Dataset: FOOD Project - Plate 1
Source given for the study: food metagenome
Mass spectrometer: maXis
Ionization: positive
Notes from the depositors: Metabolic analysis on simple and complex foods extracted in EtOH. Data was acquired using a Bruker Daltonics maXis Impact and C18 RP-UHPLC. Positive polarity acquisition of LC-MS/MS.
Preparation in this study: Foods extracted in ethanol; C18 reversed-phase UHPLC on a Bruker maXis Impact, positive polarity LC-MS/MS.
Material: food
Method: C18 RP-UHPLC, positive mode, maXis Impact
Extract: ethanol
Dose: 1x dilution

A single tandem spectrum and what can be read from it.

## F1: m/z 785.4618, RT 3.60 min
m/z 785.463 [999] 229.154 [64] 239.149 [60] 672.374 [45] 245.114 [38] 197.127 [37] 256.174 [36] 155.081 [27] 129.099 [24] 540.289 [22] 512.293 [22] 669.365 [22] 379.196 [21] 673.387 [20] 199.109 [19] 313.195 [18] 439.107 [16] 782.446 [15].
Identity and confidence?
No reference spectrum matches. No confident formula.
